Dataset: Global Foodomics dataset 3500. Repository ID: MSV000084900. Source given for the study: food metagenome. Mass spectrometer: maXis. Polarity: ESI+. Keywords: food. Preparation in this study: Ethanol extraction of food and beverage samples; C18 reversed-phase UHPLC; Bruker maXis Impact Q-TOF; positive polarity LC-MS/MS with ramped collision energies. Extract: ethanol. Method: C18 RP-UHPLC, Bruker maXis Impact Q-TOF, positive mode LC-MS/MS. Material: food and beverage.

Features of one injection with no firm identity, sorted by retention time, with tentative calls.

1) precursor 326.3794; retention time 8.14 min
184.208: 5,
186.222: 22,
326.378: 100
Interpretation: Likely Didecyl-dimethylammonium, CCCCCCCCCC[N+](C)(C)CCCCCCCCCC or a close isomer (C22H48N, [M]+). Likely class: Organonitrogen compounds. This scan alone may not settle the call.
Fragment ions: m/z 186.222 C12H28N+ | m/z 326.378 precursor
Candidates for C22H48N [M]+, with the chance of each: Didecyl-dimethylammonium, CCCCCCCCCC[N+](C)(C)CCCCCCCCCC (0.88) | not listed (0.12)

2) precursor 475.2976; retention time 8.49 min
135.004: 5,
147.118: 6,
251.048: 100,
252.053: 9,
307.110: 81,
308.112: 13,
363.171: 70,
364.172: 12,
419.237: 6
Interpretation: C28H44O4P+; most likely C28H43O4P as [M+H]+. No structure assigned. Likely class: Organic phosphoric acids and derivatives.
Fragment ions: m/z 307.110 C16H20O4P+ | m/z 363.171 C20H28O4P+
Candidates for C28H43O4P [M+H]+, with the chance of each: bis(2,4-ditert-butylphenyl) hydrogen phosphate, CC(C)(C)c1ccc(OP(=O)(O)Oc2ccc(C(C)(C)C)cc2C(C)(C)C)c(C(C)(C)C)c1 (0.30) | bis(2,6-ditert-butylphenyl) hydrogen phosphate, CC(C)(C)c1cccc(C(C)(C)C)c1OP(=O)(O)Oc1c(C(C)(C)C)cccc1C(C)(C)C (0.07) | CC(C)(C)CC(C)(C)c1ccc(OP(=O)(O)Oc2ccc(C(C)(C)CC(C)(C)C)cc2)cc1 (0.04) | bis(3,5-ditert-butylphenyl) hydrogen phosphate, CC(C)(C)c1cc(OP(=O)(O)Oc2cc(C(C)(C)C)cc(C(C)(C)C)c2)cc(C(C)(C)C)c1 (0.03) | not listed (0.56)

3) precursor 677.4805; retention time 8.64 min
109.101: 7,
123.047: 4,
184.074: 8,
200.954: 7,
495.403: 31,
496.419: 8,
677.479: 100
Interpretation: Best ion formula, uncertain: C34H70NaO11+. Another ion of the same compound would help confirm this.
Fragment ions: m/z 109.101 C8H13+ | m/z 184.074 C9H12O4+• | m/z 495.403 C28H56NaO5+ | m/z 677.479 precursor

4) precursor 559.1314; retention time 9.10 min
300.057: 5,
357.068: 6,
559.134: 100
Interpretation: Likely siloxane background ion. This scan alone may not settle the call.

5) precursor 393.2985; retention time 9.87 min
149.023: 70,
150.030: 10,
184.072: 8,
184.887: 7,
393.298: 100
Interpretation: Best ion formula, uncertain: C22H42NaO4+. This scan alone may not settle the call.

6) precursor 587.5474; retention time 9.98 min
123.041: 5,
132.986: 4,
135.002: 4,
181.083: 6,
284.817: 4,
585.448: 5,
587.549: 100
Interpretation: The ion is C36H72N2NaO2+. Another ion of the same compound would help confirm this.

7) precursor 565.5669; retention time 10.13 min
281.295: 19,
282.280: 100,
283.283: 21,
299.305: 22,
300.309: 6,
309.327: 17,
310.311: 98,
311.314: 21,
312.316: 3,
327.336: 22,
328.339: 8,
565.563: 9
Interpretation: Tentatively N-[2-(hexadecanoylamino)ethyl]octadecanamide, CCCCCCCCCCCCCCCCCC(=O)NCCNC(=O)CCCCCCCCCCCCCCC or a related isomer (C36H72N2O2, [M+H]+). Likely class: Fatty Acyls.
Fragment ions: m/z 281.295 C18H37N2+ | m/z 282.280 C18H36NO+ | m/z 299.305 C18H39N2O+ | m/z 309.327 C20H41N2+ | m/z 310.311 C20H40NO+ | m/z 327.336 C20H43N2O+ | m/z 565.563 precursor
Candidates for C36H72N2O2 [M+H]+, with the chance of each: N-[2-(hexadecanoylamino)ethyl]octadecanamide, CCCCCCCCCCCCCCCCCC(=O)NCCNC(=O)CCCCCCCCCCCCCCC (0.43) | not listed (0.57)

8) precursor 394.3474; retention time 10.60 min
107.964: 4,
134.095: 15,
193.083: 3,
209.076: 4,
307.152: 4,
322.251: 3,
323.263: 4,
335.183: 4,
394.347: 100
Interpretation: [M+H]+ of C28H43N, probably DODPA, CC(C)(C)CC(C)(C)c1ccc(Nc2ccc(C(C)(C)CC(C)(C)C)cc2)cc1.

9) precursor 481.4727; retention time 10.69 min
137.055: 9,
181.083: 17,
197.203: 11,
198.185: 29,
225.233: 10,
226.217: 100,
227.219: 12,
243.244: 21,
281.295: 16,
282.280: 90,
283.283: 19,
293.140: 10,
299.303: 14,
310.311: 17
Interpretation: Tentative formulas, best first: C30H61N2O2+ 0.63. Top candidate: [M+H]+ of C30H60N2O2. If C30H61N2O2+: assigned ions: 310.311 C20H40NO+, 299.303 C18H39N2O+, 282.280 C18H36NO+, 281.295 C18H37N2+, 226.217 C14H28NO+, 225.233 C14H29N2+, 198.185 C12H24NO+. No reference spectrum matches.

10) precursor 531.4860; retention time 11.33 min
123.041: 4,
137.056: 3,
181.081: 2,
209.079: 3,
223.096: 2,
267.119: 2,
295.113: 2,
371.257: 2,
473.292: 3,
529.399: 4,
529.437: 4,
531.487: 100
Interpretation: The ion is C32H64N2NaO2+. Another ion of the same compound would help confirm this.

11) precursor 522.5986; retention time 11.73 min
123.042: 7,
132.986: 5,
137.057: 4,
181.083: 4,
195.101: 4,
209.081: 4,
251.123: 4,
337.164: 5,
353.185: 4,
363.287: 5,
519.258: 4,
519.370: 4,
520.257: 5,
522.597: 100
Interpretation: Best ion formula, uncertain: C36H76N+. This scan alone may not settle the call.

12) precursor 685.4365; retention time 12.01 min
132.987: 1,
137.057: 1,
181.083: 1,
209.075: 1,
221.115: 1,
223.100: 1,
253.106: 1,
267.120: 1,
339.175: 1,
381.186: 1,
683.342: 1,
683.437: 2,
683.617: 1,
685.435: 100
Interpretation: The ion is C42H63NaO4P+. Another ion of the same compound would help confirm this.

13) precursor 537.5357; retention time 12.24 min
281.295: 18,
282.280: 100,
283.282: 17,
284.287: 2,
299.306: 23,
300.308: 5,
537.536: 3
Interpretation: Tentatively N-[2-(hexadecanoylamino)ethyl]hexadecanamide, CCCCCCCCCCCCCCCC(=O)NCCNC(=O)CCCCCCCCCCCCCCC or a related isomer (C34H68N2O2, [M+H]+). Likely class: Fatty Acyls.
Fragment ions: m/z 281.295 C18H37N2+ | m/z 282.280 C18H36NO+ | m/z 299.306 C18H39N2O+ | m/z 537.536 precursor
Candidates for C34H68N2O2 [M+H]+, with the chance of each: N-[2-(hexadecanoylamino)ethyl]hexadecanamide, CCCCCCCCCCCCCCCC(=O)NCCNC(=O)CCCCCCCCCCCCCCC (0.68) | not listed (0.32)

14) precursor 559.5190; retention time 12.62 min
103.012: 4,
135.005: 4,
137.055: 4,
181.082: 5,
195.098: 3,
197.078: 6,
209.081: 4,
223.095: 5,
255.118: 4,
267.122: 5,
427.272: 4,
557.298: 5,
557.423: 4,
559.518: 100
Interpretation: Likely inorganic or metal-containing ion. This scan alone may not settle the call.

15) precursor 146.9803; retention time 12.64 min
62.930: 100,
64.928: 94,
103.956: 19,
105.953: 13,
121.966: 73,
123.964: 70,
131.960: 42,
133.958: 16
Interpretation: Likely inorganic or metal-containing ion.
